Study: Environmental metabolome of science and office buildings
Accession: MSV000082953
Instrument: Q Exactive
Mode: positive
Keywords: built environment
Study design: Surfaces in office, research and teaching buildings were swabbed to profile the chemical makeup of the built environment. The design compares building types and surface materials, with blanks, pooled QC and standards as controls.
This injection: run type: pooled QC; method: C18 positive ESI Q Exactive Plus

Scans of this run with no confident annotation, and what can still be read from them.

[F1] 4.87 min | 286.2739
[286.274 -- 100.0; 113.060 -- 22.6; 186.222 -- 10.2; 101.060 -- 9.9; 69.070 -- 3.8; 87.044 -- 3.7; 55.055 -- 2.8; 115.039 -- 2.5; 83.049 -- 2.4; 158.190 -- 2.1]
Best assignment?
Likely formula C17H36NO2 ([M]+, ion C17H36NO2+).
Peak formulas, by exact mass: 55.055 C4H7+; 69.070 C5H9+; 83.049 C5H7O+; 87.044 C4H7O2+ (C13H29N lost); 101.060 C5H9O2+ (C12H27N lost); 113.060 C6H9O2+ (C11H27N lost); 158.190 C10H24N+ (C7H12O2 lost); 186.222 C12H28N+ (C5H8O2 lost); 286.274 C17H36NO2+ precursor
Possible structures for C17H36NO2 [M]+ (probability): CCCCCCCCCC[N+](C)(C)CCCCC(=O)O (in silico), p=0.18; something else, p=0.82

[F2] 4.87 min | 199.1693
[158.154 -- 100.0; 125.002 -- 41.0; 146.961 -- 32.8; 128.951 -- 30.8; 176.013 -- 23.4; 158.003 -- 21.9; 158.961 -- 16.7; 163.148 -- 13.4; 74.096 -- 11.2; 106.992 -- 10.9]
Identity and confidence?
Ion formula probably C12H23O2+. This scan alone may not settle the call. Much of the strong signal is not assigned to this ion.

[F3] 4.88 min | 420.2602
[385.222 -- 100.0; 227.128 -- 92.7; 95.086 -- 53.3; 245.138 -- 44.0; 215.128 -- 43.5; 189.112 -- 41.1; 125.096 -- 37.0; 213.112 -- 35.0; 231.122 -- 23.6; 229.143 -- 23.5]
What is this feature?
Ion formula probably C20H38NO8+.
Peak formulas, by exact mass: 95.086 C7H11+; 125.096 C8H13O+; 189.112 C9H17O4+; 213.112 C11H17O4+; 215.128 C11H19O4+; 227.128 C12H19O4+ (C8H19NO4 lost); 229.143 C12H21O4+ (C8H17NO4 lost); 231.122 C11H19O5+ (C9H19NO3 lost); 245.138 C12H21O5+ (C8H17NO3 lost); 385.222 C20H33O7+ (H2O + NH3 lost)
